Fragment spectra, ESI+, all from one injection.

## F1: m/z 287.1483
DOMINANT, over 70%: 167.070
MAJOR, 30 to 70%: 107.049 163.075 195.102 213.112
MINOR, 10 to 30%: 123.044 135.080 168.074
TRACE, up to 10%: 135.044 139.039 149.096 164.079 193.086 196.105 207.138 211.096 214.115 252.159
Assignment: Likely formula C14H22O6 ([M+H]+, ion C14H23O6+). tR 2.1 min.
Candidates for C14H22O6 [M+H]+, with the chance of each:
COc1cc(CCCO)cc(OC)c1OC(CO)CO (0.14)
other (0.86)
Peak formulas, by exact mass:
107.049 C7H7O+ (C7H16O5 lost)
123.044 C7H7O2+ (C7H16O4 lost)
135.044 C8H7O2+ (C6H16O4 lost)
139.039 C7H7O3+ (C7H16O3 lost)
167.070 C9H11O3+ (C5H12O3 lost)
193.086 C11H13O3+ (C3H10O3 lost)
195.102 C11H15O3+ (C3H8O3 lost)
207.138 C13H19O2+ (CH4O4 lost)
211.096 C11H15O4+ (C3H8O2 lost)
213.112 C11H17O4+ (C3H6O2 lost)

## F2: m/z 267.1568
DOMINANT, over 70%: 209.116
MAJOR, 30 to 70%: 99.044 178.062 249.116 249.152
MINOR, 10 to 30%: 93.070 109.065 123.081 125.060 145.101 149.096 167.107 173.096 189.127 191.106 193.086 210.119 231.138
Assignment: By mass alone: 99.044 C5H7O2+. No formula scored well. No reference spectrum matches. tR 2.1 min.

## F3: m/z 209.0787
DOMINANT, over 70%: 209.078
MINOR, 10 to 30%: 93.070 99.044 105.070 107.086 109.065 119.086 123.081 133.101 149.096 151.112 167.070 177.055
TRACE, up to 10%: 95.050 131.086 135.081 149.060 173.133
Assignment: By mass alone: 109.065 C7H9O+, 107.086 C8H11+, 99.044 C5H7O2+, 95.050 C6H7O+, 93.070 C7H9+. No formula scored well. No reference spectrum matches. tR 2.1 min.

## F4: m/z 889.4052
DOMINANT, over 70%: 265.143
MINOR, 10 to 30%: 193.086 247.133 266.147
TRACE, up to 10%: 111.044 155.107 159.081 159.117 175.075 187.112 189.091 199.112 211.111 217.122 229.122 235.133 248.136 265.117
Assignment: [2M+H]+ of C21H32O10; a weak lead is dihydrophaseic acid 4-O-glucoside, CC(C=CC1(O)C2(C)COC1(C)CC(OC1OC(CO)C(O)C(O)C1O)C2)=CC(=O)O or something close to it. Another ion of the same compound would help confirm this. tR 2.2 min.
Peak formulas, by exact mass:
111.044 C6H7O2+
193.086 C11H13O3+
217.122 C14H17O2+
247.133 C15H19O3+
265.143 C15H21O4+

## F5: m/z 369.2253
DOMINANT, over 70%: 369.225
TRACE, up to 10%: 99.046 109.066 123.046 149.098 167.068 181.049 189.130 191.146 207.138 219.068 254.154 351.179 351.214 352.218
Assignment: Likely formula C18H34O6 ([M+Na]+, ion C18H34NaO6+). A better scan would help confirm this. tR 2.2 min.
Candidates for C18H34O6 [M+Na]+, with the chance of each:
Phloionic acid, O=C(O)CCCCCCCC(O)C(O)CCCCCCCC(=O)O (0.11)
13-(2,3-dihydroxycyclopentyl)-6,7-dihydroxytridecanoic acid, O=C(O)CCCCC(O)C(O)CCCCCCC1CCC(O)C1O (0.03)
other (0.86)
Peak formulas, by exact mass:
167.068 C7H12NaO3+
351.214 C18H32NaO5+ (H2O lost)
369.225 C18H34NaO6+ precursor

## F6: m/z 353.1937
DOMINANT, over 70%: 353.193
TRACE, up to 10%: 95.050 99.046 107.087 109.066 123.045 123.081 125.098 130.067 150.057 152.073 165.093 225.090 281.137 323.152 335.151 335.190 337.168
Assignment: By mass alone: 95.050 C6H7O+. No formula scored well. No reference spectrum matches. tR 2.2 min.

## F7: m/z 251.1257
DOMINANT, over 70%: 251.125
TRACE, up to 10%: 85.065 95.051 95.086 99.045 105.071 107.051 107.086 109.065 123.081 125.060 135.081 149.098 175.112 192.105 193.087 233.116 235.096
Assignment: Likely formula C12H20O4 ([M+Na]+, ion C12H20NaO4+). tR 2.2 min.
Peak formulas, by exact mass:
85.065 C5H9O+ (C7H11NaO3 lost)
95.086 C7H11+ (C5H9NaO4 lost)
99.045 C5H7O2+ (C7H13NaO2 lost)
107.086 C8H11+ (C4H9NaO4 lost)
109.065 C7H9O+ (C5H11NaO3 lost)
125.060 C7H9O2+ (C5H11NaO2 lost)
175.112 C12H15O+ (H5NaO3 lost)
251.125 C12H20NaO4+ precursor

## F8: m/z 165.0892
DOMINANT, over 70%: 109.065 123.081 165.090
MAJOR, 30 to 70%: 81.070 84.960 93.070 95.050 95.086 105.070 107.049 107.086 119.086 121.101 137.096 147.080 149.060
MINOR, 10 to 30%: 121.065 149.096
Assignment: By mass alone: 137.096 C9H13O+, 121.065 C8H9O+, 109.065 C7H9O+, 107.049 C7H7O+, 95.086 C7H11+, 95.050 C6H7O+, 93.070 C7H9+, 81.070 C6H9+. No formula scored well. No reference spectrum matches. tR 2.2 min.

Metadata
Listed for the study as a whole: Homo sapiens, environmental samples
MS platform: Orbitrap (Q-Exactive)
Preparation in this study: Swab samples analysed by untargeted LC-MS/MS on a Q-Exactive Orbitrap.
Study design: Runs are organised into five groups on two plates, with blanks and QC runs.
Sample: material: swab
